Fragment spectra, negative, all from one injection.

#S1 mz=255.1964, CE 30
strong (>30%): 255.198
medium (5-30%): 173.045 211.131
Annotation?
Composition C15H27O3-; not identified further. A better scan would help confirm this. The spectrum may be mixed. Elutes at 976 s.

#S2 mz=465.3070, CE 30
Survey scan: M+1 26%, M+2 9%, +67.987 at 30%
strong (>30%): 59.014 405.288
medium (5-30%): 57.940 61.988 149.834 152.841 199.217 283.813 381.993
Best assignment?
Mass differences fit C2H4O2 to 405.288. Ranked ion formulas (unconfirmed): C24H41N4O5-, score 0.13. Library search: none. Elutes at 977 s.

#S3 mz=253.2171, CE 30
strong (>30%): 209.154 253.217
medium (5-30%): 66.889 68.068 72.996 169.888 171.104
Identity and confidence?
Tentatively the lipid FA 16:1 (C16H30O2, [M-H]-). The spectrum may be mixed. Elutes at 977 s.

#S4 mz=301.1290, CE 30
strong (>30%): 59.014 [C2H3O2-] 87.009 [C3H3O3-] 301.129 [precursor]
medium (5-30%): 66.037 94.894 150.881 227.125
Which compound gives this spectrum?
Composition C14H21O7-; not identified further. A better scan would help confirm this. The spectrum may be mixed. Elutes at 977 s.

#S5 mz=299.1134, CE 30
strong (>30%): 59.014 [C2H3O2-] 87.009 [C3H3O3-] 191.907 202.878 217.004
medium (5-30%): 114.959
Which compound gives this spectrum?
Best ion formula, uncertain: C14H19O7-. A better scan would help confirm this. The spectrum may be mixed. Elutes at 977 s.

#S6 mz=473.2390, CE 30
strong (>30%): 59.014 [C2H3O2-] 87.009 [C3H3O3-]
medium (5-30%): 74.042 113.061 [C6H9O2-]
Which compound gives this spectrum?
Best ion formula, uncertain: C23H37O10-. This ion alone may not settle the call. The spectrum may be mixed. Elutes at 977 s.

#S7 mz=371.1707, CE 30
strong (>30%): 59.014 [C2H3O2-] 87.009 [C3H3O3-] 113.061 [C6H9O2-]
medium (5-30%): 66.940 157.023
Best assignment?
Best ion formula, uncertain: C18H27O8-. The spectrum may be mixed. Elutes at 977 s.

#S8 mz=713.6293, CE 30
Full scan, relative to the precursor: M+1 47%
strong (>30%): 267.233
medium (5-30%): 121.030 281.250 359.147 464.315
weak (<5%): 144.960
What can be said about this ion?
Ranked ion formulas (unconfirmed): C43H85O7-, score 0.75. Assuming C43H85O7-: main product ions: 281.250 C18H33O2-, 267.233 C17H31O2-, 121.030 C7H5O2-. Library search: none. Elutes at 978 s.

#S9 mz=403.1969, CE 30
strong (>30%): 59.014 [C2H3O2-]
medium (5-30%): 57.034 [C3H5O-] 97.066 [C6H9O-] 113.061 [C6H9O2-] 317.099 403.199 [precursor]
Which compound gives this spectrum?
Best ion formula, uncertain: C19H31O9-. The spectrum may be mixed. Elutes at 978 s.

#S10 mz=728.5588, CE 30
strong (>30%): 140.011 [C2H7NO4P-] 269.249 [C17H33O2-] 279.233 [C18H31O2-] 281.248 [C18H33O2-]
medium (5-30%): 78.959 [O3P-] 81.066 87.009 [C3H3O3-] 267.233 [C17H31O2-] 295.265 [C19H35O2-] 318.102 466.331 [C23H49NO6P-] 728.556 [precursor]
What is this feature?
Tentatively the lipid PE O-36:2 (C41H80NO7P, [M-H]-). The spectrum may be mixed. Elutes at 978 s.

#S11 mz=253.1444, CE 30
strong (>30%): 209.155 [C13H21O2- loss of CO2]
medium (5-30%): 171.104 208.866
Identity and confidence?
Likely formula C14H22O4 ([M-H]-, ion C14H21O4-). The spectrum may be mixed. Elutes at 978 s.
Structure candidates for C14H22O4 [M-H]-, most likely first: C=C1C(=O)OC(CCCCCCCC)C1C(=O)O 26% | 4-methyl-2-octyl-5-oxo-2H-furan-3-carboxylic acid, CCCCCCCCC1OC(=O)C(C)=C1C(=O)O 5% | something else 69%

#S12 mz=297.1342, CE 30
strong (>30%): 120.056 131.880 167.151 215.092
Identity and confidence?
Best ion formula, uncertain: C15H21O6-. A better scan would help confirm this. The spectrum may be mixed. Elutes at 979 s.

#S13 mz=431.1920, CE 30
strong (>30%): 59.014 [C2H3O2-] 87.009 [C3H3O3-]
medium (5-30%): 290.162 311.722
What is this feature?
Best ion formula, uncertain: C20H31O10-. The spectrum may be mixed. Elutes at 979 s.

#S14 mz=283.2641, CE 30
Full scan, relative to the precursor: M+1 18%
strong (>30%): 283.264 [precursor]
weak (<5%): 83.050 [C5H7O-] 239.202 [C15H27O2- loss of C3H8]
What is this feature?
Composition C18H35O2-; not identified further. A better scan would help confirm this. Elutes at 979 s.

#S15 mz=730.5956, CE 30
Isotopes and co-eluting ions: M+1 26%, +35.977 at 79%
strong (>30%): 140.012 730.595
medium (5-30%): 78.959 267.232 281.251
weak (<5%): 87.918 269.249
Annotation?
Likely the lipid PE-Cer 39:1;O2 (C41H83N2O6P, [M-H]-). What was isolated is the M+1 isotope of that ion. Elutes at 979 s.

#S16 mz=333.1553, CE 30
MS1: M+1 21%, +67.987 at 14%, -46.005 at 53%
strong (>30%): 59.014 [C2H3O2-] 87.009 [C3H3O3-] 113.061 [C6H9O2-]
medium (5-30%): 57.035 [C3H5O-]
Annotation?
Best ion formula, uncertain: C15H25O8-. Elutes at 979 s.

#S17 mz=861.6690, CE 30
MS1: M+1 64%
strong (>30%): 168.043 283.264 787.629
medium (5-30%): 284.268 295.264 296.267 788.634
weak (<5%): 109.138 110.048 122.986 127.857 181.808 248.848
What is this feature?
Composition C47H94N2O9P-; not identified further. A better scan would help confirm this. Elutes at 979 s.

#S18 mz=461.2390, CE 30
strong (>30%): 59.014 [C2H3O2-]
medium (5-30%): 55.949 75.956 99.045 [C5H7O2-] 113.061 [C6H9O2-] 183.972 319.758 393.392
What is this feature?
Composition C22H37O10-; not identified further. A better scan would help confirm this. The spectrum may be mixed. Elutes at 980 s.

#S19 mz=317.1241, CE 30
strong (>30%): 57.035 [C3H5O-] 59.014 [C2H3O2-] 87.009 [C3H3O3-] 99.045 [C5H7O2-]
medium (5-30%): 95.051 [C6H7O-] 113.062 143.071 [C7H11O3- loss of C7H10O5] 297.208
Best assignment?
Best ion formula, uncertain: C14H21O8-. The spectrum may be mixed. Elutes at 980 s.

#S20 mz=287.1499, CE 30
strong (>30%): 59.014 [C2H3O2-]
medium (5-30%): 185.963 203.974 227.974
weak (<5%): 97.066 129.970 197.081 211.888 228.984 229.018
Annotation?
Best ion formula, uncertain: C14H23O6-. The spectrum may be mixed. Elutes at 980 s.

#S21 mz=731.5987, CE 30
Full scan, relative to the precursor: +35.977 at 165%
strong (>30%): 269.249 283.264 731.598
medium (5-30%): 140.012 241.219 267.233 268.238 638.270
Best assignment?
Tentatively the lipid PE-Cer 39:1;O2 (C41H83N2O6P, [M-H]-). What was isolated is the M+2 isotope of that ion. Elutes at 980 s.

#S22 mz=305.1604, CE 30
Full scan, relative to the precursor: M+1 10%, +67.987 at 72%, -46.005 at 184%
strong (>30%): 59.014 [C2H3O2-]
medium (5-30%): 57.035 [C3H5O-] 141.017 191.947 228.908
Which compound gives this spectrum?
Best ion formula, uncertain: C14H25O7-. Elutes at 980 s.

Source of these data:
Organism: Caenorhabditis elegans
Instrument: Thermo Orbitrap ID-X Tribrid
Study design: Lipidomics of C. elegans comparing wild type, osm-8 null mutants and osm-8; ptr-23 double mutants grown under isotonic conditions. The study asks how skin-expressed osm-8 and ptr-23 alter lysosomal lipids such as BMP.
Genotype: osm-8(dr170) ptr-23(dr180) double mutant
Medium: NGM plates with OP50, 51 mM NaCl
Material: whole worms (day 1 adults)
Method: negative mode lipidomics, C18
Time: day 1 adult
Data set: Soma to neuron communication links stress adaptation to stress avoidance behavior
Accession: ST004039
